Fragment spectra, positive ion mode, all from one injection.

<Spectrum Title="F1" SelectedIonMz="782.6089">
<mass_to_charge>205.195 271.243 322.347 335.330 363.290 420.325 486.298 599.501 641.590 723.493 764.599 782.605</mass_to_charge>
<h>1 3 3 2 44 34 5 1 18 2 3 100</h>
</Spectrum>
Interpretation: Tentatively the lipid PE O-40:4 (C45H84NO7P, [M+H]+). Observed at 8.1 min.
Peak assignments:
  271.243 = C20H31+
  322.347 = C22H44N+
  335.330 = C23H43O+
  363.290 = C23H39O3+
  486.298 = C25H45NO6P+
  764.599 = C45H83NO6P+ (H2O lost)
  782.605 = precursor

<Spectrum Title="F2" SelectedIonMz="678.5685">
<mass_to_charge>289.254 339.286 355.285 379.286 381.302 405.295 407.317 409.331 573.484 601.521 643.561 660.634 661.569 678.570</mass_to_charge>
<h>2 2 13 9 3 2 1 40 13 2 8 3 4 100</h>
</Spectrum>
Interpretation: Best ion formula, uncertain: C41H76NO6+. Observed at 8.3 min.
Peak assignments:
  289.254 = C20H33O+
  355.285 = C21H39O4+
  379.286 = C23H39O4+
  409.331 = C25H45O4+
  573.484 = C37H65O4+ (C4H11NO2 lost)
  601.521 = C39H69O4+ (C2H7NO2 lost)
  678.570 = precursor

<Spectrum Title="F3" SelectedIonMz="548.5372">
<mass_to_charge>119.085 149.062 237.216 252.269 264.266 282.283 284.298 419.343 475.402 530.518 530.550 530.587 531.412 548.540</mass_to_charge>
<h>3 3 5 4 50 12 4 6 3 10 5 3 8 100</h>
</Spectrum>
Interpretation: Best ion formula, uncertain: C36H70NO2+. This scan alone may not settle the call. Observed at 8.8 min.

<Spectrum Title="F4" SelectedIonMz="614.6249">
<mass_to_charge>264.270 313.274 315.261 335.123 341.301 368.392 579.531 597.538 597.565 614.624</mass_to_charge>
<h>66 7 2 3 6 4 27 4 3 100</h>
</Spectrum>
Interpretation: The ion is C42H80NO+. This ion alone may not settle the call. Observed at 8.9 min.

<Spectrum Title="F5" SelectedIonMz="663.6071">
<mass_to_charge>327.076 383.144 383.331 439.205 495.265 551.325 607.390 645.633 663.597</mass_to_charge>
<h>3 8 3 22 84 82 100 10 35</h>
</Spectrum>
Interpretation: The ion is C44H80NaO2+. This ion alone may not settle the call. Observed at 8.9 min.

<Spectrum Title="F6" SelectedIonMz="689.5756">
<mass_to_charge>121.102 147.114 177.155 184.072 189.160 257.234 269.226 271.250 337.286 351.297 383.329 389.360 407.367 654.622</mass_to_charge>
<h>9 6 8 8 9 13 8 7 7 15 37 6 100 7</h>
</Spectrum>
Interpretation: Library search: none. No confident formula. Fragments with one fitting formula: 121.102 C9H13+. Observed at 9.1 min.

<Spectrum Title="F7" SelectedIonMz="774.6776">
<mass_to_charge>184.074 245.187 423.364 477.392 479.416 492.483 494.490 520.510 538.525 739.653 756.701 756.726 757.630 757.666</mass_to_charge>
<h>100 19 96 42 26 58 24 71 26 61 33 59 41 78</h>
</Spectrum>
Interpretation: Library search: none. No confident formula. Observed at 9.2 min.

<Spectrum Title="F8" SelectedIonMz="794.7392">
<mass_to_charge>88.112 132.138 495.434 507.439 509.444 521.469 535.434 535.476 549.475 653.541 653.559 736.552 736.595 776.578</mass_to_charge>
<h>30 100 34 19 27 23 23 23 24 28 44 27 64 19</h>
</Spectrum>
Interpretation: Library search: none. No confident formula. Fragments with one fitting formula: 132.138 C7H18NO+, 88.112 C5H14N+. Observed at 9.2 min.

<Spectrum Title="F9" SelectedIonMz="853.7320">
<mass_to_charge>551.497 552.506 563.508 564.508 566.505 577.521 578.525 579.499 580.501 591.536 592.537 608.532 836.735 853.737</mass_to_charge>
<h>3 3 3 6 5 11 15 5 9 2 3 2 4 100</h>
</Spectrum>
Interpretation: Best ion formula, uncertain: C51H98NO8+. Observed at 9.5 min.

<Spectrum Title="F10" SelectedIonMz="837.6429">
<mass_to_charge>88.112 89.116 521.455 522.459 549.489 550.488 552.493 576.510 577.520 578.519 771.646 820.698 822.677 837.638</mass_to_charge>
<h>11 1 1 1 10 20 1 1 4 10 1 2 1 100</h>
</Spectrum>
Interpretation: Best ion formula, uncertain: C51H90KO6+. This ion alone may not settle the call. Observed at 9.8 min.
Peak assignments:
  549.489 = C35H65O4+
  550.488 = C37H67K+•
  577.520 = C37H69O4+
  578.519 = C39H71K+•
  771.646 = C49H87O6+ (C2H3K lost)
  837.638 = precursor

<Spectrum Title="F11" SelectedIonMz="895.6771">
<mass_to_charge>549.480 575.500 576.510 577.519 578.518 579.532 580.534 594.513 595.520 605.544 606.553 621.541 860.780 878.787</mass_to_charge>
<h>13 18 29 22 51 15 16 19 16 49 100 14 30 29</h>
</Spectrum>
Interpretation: Best ion formula, uncertain: C57H92NaO6+. Observed at 9.8 min.

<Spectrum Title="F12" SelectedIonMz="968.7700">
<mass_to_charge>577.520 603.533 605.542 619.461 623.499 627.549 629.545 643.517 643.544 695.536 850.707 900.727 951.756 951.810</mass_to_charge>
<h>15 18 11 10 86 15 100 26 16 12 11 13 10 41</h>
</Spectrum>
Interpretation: Best ion formula, uncertain: C63H102NO6+. Observed at 10.0 min.

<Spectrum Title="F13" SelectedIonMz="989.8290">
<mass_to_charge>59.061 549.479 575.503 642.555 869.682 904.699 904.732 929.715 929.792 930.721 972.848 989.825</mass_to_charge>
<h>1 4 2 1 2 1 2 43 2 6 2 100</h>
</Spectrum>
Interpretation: The ion is C63H109N2O6+. This ion alone may not settle the call. Observed at 10.3 min.

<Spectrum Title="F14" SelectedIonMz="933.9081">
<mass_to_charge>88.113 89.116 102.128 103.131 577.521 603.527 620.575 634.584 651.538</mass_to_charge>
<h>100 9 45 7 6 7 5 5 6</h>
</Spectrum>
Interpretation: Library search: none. No confident formula. Fragments with one fitting formula: 102.128 C6H16N+, 88.113 C5H14N+. Observed at 10.4 min.

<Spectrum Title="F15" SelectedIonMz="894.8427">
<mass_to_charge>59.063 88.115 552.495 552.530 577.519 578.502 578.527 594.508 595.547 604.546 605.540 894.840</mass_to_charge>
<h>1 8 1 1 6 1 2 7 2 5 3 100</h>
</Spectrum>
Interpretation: Best ion formula, uncertain: C56H110NO6+. What was isolated is the M+2 isotope of that ion. Observed at 10.6 min.

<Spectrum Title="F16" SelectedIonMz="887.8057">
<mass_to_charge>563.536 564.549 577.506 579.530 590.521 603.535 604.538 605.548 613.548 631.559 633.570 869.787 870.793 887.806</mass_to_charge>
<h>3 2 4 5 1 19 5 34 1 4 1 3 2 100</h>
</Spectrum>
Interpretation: Best ion formula, uncertain: C57H107O6+. Observed at 10.8 min.
Peak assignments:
  603.535 = C39H71O4+
  605.548 = C39H73O4+
  887.806 = precursor

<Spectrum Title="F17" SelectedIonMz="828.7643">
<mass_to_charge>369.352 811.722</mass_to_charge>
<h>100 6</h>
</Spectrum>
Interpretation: Probably CE 30:5, C57H94O2, as [M+NH4]+. Observed at 11.8 min.
Peak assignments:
  369.352 = C27H45+

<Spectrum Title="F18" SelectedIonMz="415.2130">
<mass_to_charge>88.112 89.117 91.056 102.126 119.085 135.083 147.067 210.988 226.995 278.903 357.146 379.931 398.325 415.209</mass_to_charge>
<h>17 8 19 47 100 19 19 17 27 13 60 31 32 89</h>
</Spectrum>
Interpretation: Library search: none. No confident formula. Fragments with one fitting formula: 119.085 C9H11+, 88.112 C5H14N+. Observed at 12.2 min.

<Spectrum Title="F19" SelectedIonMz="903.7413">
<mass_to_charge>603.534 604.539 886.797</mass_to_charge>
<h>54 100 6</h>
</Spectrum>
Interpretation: Best ion formula, uncertain: C57H100NaO6+. Observed at 12.2 min.

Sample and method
Species: Homo sapiens
Run details: genotype: TM6SF2 wild type overexpression; method: positive mode QTOF; treatment: BSA-oleic acid; material: cells; time: 24 hours; dose: 200 uM; strain: HuH-7_Lok; medium: delipidated serum DMEM
Study: Metabolomics Workbench ST000680 - GNPS - Functional genomics study on Non Alcoholic fatty liver disease (NAFLD) - part III
Tags: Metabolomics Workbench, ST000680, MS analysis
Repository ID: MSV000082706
